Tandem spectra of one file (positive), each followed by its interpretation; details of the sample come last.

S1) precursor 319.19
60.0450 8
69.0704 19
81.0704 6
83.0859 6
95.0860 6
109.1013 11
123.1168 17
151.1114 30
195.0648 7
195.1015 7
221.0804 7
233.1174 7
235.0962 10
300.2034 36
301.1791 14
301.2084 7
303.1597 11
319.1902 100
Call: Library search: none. No confident formula. Fragments with one fitting formula: 123.1168 C9H15+, 109.1013 C8H13+, 69.0704 C5H9+. RT 5.4 min.

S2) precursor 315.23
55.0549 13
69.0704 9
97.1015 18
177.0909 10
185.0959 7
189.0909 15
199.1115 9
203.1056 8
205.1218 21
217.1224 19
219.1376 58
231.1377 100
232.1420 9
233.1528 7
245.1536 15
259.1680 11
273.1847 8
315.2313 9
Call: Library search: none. No confident formula. Fragments with one fitting formula: 97.1015 C7H13+, 69.0704 C5H9+, 55.0549 C4H7+. RT 5.4 min.

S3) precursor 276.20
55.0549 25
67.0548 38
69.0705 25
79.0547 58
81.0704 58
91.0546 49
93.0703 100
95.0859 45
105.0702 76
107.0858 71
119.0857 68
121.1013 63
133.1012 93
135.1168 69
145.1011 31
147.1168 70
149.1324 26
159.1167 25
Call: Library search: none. No confident formula. Fragments with one fitting formula: 69.0705 C5H9+, 67.0548 C5H7+. RT 5.4 min.

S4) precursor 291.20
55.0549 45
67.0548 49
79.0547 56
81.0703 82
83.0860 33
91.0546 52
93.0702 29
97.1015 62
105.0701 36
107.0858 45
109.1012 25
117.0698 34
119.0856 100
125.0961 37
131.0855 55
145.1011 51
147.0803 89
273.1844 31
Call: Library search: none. No confident formula. Fragments with one fitting formula: 97.1015 C7H13+, 81.0703 C6H9+, 79.0547 C6H7+. RT 5.4 min.

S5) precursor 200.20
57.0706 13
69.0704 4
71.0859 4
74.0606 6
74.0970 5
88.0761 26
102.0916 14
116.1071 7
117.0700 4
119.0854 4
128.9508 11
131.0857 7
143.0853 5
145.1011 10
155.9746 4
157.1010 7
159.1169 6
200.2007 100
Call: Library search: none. No confident formula. Fragments with one fitting formula: 116.1071 C6H14NO+, 102.0916 C5H12NO+, 88.0761 C4H10NO+. RT 5.4 min.

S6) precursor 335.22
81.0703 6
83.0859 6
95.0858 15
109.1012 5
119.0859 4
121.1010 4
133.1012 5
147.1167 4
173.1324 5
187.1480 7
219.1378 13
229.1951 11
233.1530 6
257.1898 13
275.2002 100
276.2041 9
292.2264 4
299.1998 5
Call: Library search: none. No confident formula. Fragments with one fitting formula: 95.0858 C7H11+, 83.0859 C6H11+, 81.0703 C6H9+. RT 5.4 min.

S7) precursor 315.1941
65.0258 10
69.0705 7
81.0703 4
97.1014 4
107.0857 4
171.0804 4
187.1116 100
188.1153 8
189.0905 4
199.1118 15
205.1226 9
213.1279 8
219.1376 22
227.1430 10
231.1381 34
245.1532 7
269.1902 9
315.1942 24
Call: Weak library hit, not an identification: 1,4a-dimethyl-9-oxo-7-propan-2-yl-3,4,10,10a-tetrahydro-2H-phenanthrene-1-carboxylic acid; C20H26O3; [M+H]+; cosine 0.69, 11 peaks. No confident formula. Fragments with one fitting formula: 69.0705 C5H9+. RT 5.4 min.

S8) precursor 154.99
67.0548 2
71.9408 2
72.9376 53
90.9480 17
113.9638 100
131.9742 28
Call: Reads as inorganic or metal-containing ion. Confidence 0.80. RT 5.5 min.

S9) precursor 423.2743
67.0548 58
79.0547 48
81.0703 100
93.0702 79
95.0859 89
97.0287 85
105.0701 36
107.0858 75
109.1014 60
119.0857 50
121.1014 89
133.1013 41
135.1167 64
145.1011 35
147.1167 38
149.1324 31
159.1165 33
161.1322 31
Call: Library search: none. No confident formula. Fragments with one fitting formula: 97.0287 C5H5O2+, 95.0859 C7H11+, 81.0703 C6H9+. RT 5.5 min.

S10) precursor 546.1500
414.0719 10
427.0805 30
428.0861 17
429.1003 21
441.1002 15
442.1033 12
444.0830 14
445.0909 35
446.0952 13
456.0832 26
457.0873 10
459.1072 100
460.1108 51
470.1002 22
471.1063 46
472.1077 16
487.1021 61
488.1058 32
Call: Ion formula probably C30H25O10+. The selected precursor is its M+1 isotope peak. Confidence 0.66. RT 5.5 min.

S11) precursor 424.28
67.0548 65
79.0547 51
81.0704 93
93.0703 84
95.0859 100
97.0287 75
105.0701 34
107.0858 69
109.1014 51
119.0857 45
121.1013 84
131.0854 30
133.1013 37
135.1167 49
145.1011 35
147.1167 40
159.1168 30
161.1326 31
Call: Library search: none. No confident formula. Fragments with one fitting formula: 95.0859 C7H11+, 93.0703 C7H9+, 81.0704 C6H9+. RT 5.5 min.

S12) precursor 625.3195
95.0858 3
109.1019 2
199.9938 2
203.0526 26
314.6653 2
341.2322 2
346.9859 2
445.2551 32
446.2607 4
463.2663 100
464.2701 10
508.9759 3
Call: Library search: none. No confident formula. RT 5.5 min.

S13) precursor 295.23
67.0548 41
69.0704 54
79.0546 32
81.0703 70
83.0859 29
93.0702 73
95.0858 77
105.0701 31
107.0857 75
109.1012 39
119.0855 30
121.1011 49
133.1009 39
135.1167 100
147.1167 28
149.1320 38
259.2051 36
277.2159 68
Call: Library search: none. No confident formula. Fragments with one fitting formula: 95.0858 C7H11+, 93.0702 C7H9+, 81.0703 C6H9+. RT 5.5 min.

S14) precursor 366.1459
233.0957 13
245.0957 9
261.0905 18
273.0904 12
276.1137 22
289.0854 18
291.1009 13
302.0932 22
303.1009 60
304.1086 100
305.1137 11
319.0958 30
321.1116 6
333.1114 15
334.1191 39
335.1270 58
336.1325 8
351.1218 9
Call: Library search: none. No confident formula. RT 5.5 min.

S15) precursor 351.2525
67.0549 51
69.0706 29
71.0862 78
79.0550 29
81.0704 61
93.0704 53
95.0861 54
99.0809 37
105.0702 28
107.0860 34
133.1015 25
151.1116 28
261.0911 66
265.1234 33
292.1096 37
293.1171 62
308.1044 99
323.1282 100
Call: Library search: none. No confident formula. Fragments with one fitting formula: 95.0861 C7H11+, 81.0704 C6H9+, 71.0862 C5H11+. RT 5.5 min.

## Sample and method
Organism: Euphorbiaceae
MS platform: Q-Exactive Plus
Study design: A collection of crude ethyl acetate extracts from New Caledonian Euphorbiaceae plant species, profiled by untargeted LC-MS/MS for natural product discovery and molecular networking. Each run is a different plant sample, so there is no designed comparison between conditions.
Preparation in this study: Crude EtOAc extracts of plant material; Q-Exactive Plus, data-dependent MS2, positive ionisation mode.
Setting: New Caledonia
Method: Q-Exactive Plus, ddMS2, positive mode
Extract: ethyl acetate
Material: plant crude extract
Dataset: New Caledonian Euphorbiaceae part1
Tags: euphorbiaceae, new-caledonia
